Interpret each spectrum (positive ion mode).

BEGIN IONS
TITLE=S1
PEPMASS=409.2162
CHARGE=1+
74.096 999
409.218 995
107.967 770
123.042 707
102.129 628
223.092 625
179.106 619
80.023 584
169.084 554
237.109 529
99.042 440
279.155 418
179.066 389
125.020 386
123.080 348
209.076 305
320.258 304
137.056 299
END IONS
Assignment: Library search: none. No confident formula. Low-mass fragments fit 74.096 C4H12N+. Retention time: 828 s.

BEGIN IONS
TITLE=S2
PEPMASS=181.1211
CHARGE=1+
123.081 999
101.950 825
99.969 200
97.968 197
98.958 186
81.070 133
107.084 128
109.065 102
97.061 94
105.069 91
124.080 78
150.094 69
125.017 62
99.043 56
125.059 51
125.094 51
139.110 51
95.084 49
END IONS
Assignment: Tentative composition C9H18NaO2+. Some main peaks are unassigned, so the spectrum may be mixed. Retention time: 833 s.

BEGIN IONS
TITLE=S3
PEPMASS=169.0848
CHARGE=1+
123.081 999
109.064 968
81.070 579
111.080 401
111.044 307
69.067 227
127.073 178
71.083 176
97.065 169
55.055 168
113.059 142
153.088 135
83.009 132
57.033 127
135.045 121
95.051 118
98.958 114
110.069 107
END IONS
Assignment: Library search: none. No confident formula. Losses from the precursor: C2H2O to 127.073. Low-mass fragments fit 111.044 C6H7O2+, 97.065 C6H9O+, 81.070 C6H9+, 57.033 C3H5O+, 55.055 C4H7+. Retention time: 899 s.

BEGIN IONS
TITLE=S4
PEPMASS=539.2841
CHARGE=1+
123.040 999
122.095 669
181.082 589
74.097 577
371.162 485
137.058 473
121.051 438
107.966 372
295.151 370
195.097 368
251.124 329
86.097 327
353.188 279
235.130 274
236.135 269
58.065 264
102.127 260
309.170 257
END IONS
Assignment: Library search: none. No confident formula. Low-mass fragments fit 102.127 C6H16N+, 86.097 C5H12N+, 74.097 C4H12N+, 58.065 C3H8N+. Possible markers: 86.097 (leucine or isoleucine immonium). Retention time: 860 s.

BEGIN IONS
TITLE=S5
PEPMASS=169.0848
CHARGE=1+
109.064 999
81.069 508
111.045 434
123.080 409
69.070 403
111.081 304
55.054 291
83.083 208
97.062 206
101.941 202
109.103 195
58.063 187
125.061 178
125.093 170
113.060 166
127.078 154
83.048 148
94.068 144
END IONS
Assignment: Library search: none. No confident formula. Losses from the precursor: CO2 to 125.093, CH2O2 to 123.080, C2H4O2 to 109.064, C3H2O3 to 83.083. Low-mass fragments fit 111.081 C7H11O+, 111.045 C6H7O2+, 81.069 C6H9+, 69.070 C5H9+, 55.054 C4H7+. Retention time: 788 s.

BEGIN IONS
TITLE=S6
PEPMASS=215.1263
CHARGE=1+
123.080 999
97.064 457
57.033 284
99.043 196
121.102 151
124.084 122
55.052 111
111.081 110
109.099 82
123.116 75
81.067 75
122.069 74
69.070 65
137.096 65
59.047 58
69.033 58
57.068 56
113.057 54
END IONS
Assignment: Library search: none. No confident formula. Low-mass fragments fit 137.096 C9H13O+, 123.116 C9H15+, 123.080 C8H11O+, 111.081 C7H11O+, 69.070 C5H9+, 57.033 C3H5O+. Retention time: 758 s.

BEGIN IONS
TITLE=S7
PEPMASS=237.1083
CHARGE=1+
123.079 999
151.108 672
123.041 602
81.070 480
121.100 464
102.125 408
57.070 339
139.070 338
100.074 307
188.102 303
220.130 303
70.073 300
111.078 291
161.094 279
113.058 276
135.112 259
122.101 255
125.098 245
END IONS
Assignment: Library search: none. No confident formula. Losses from the precursor: C3H2O3 to 151.108. Low-mass fragments fit 135.112 C5H15N2O2+, 57.070 C4H9+. Retention time: 811 s.

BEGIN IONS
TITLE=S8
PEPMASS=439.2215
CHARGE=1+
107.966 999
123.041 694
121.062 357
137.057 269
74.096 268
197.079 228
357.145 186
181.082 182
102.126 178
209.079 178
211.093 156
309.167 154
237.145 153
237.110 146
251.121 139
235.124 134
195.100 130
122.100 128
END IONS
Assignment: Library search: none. No confident formula. Low-mass fragments fit 74.096 C4H12N+. Retention time: 775 s.

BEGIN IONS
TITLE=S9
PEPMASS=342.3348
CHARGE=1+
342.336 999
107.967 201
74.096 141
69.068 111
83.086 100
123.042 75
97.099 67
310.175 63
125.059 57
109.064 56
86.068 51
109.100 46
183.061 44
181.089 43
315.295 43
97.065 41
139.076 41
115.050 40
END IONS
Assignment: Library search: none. No confident formula. Low-mass fragments fit 139.076 C8H11O2+, 109.100 C8H13+, 83.086 C6H11+, 74.096 C4H12N+. Retention time: 856 s.

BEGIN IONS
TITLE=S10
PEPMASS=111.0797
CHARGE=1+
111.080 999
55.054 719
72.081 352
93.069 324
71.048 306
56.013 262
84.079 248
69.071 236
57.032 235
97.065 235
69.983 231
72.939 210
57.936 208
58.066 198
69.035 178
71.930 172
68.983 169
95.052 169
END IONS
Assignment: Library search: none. No confident formula. Losses from the precursor: H2O to 93.069. Low-mass fragments fit 97.065 C6H9O+, 93.069 C7H9+, 69.071 C5H9+, 55.054 C4H7+. Retention time: 930 s.

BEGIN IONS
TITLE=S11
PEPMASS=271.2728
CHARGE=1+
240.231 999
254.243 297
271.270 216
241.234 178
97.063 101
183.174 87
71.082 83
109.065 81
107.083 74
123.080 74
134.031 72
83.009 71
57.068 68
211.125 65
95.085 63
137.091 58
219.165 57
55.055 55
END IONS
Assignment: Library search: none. No confident formula. Low-mass fragments fit 55.055 C4H7+. Retention time: 811 s.

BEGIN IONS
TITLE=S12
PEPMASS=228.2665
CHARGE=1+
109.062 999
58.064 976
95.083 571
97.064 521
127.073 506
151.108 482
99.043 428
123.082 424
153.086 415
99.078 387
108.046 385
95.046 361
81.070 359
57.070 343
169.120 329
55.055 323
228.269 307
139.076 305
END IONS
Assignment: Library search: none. No confident formula. Low-mass fragments fit 58.064 C3H8N+. Retention time: 879 s.

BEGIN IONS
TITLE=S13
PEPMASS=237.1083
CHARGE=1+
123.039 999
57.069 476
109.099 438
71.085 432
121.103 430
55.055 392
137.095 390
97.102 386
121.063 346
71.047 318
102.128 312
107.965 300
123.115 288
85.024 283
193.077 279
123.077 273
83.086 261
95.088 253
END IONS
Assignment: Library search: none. No confident formula. Low-mass fragments fit 83.086 C6H11+, 71.085 C5H11+, 57.069 C4H9+, 55.055 C4H7+. Retention time: 884 s.

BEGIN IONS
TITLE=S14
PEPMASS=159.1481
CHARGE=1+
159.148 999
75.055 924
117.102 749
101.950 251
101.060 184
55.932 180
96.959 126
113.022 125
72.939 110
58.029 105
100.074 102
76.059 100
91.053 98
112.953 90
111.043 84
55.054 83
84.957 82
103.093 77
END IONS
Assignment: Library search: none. No confident formula. Losses from the precursor: C3H9N to 100.074. Low-mass fragments fit 117.102 C5H13N2O+, 75.055 C2H7N2O+, 58.029 C2H4NO+, 55.054 C4H7+. Retention time: 788 s.

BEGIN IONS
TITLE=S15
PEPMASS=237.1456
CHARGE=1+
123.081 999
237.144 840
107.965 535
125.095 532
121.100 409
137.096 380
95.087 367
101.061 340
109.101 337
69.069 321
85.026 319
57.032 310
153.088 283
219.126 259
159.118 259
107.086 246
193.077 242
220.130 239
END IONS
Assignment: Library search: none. No confident formula. Low-mass fragments fit 109.101 C8H13+, 69.069 C5H9+. Retention time: 764 s.

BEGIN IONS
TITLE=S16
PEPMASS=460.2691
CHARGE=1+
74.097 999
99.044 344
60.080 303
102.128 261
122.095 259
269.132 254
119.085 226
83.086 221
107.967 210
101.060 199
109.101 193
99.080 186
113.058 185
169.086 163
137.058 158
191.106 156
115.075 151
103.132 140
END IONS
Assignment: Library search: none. No confident formula. Low-mass fragments fit 119.085 C9H11+, 109.101 C8H13+, 102.128 C6H16N+, 101.060 C5H9O2+, 99.044 C5H7O2+, 83.086 C6H11+, 74.097 C4H12N+, 60.080 C3H10N+. Retention time: 869 s.

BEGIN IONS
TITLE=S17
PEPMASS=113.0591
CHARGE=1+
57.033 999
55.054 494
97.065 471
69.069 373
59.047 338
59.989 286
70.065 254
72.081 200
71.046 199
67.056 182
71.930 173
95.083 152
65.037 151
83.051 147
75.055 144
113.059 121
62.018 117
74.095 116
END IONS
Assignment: Possibly a dimer of the ion at 57.033. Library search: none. No confident formula. Losses from the precursor: CO2 to 69.069. Low-mass fragments fit 69.069 C5H9+, 57.033 C3H5O+, 55.054 C4H7+. Retention time: 934 s.

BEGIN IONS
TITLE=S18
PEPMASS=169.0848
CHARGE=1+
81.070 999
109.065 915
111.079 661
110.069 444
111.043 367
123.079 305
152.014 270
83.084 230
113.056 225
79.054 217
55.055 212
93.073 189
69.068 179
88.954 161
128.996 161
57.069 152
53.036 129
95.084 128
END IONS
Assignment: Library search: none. No confident formula. Losses from the precursor: CH2O2 to 123.079, C2H2O3 to 95.084, C3H2O3 to 83.084. Low-mass fragments fit 81.070 C6H9+, 79.054 C6H7+, 57.069 C4H9+, 55.055 C4H7+. Retention time: 938 s.

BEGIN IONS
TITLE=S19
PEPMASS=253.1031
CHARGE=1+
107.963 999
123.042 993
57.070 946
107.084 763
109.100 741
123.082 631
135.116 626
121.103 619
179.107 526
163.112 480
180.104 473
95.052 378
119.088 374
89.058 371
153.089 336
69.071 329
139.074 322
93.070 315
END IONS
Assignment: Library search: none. No confident formula. Low-mass fragments fit 163.112 C11H15O+, 109.100 C8H13+, 93.070 C7H9+, 69.071 C5H9+, 57.070 C4H9+. Retention time: 922 s.

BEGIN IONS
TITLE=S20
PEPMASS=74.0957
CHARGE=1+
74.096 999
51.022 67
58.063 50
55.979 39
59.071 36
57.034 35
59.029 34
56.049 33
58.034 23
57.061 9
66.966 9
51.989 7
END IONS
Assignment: Tentative composition C4H12N+. Retention time: 796 s.

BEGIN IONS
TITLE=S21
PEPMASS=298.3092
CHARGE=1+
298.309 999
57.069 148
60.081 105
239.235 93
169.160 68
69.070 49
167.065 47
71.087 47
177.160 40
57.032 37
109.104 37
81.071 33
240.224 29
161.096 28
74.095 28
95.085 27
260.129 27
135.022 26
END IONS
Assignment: Tentative composition C19H40NO+. This scan alone may not settle the call. Retention time: 825 s.

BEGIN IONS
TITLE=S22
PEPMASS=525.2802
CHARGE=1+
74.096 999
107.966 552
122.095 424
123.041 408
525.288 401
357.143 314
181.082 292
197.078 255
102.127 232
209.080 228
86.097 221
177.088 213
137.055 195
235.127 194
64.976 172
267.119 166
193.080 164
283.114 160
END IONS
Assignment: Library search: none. No confident formula. Low-mass fragments fit 122.095 C8H12N+, 102.127 C6H16N+, 74.096 C4H12N+. Retention time: 847 s.

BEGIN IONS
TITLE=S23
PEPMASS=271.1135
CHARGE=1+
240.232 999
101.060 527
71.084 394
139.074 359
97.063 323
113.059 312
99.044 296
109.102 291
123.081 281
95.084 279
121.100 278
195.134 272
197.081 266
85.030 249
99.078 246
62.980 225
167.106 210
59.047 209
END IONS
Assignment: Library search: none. No confident formula. Low-mass fragments fit 121.100 C9H13+, 109.102 C8H13+, 101.060 C5H9O2+, 99.044 C5H7O2+. Retention time: 937 s.

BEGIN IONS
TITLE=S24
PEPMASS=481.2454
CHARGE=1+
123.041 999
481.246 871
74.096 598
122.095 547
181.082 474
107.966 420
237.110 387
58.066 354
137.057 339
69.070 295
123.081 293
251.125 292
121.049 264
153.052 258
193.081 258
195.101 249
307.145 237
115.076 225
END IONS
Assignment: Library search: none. No confident formula. Low-mass fragments fit 74.096 C4H12N+, 69.070 C5H9+, 58.066 C3H8N+. Retention time: 927 s.

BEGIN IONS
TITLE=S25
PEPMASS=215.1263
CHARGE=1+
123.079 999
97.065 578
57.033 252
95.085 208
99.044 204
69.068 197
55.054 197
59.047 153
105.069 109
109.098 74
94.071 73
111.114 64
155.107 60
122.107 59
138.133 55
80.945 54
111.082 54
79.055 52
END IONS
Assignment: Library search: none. No confident formula. Losses from the precursor: C6H10O4 to 69.068. Low-mass fragments fit 95.085 C7H11+, 57.033 C3H5O+, 55.054 C4H7+. Retention time: 832 s.

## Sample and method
Species named by the depositors: Homo sapiens
MS platform: 6545 Q-TOF LC/MS
Preparation in this study: 5 million A549 cells extracted with cold methanol/water, lyophilized, redissolved in acetonitrile/water; Agilent 1290 UHPLC with Poroshell 120 SB-C18 column, Agilent 6545 Q-TOF.
Dataset: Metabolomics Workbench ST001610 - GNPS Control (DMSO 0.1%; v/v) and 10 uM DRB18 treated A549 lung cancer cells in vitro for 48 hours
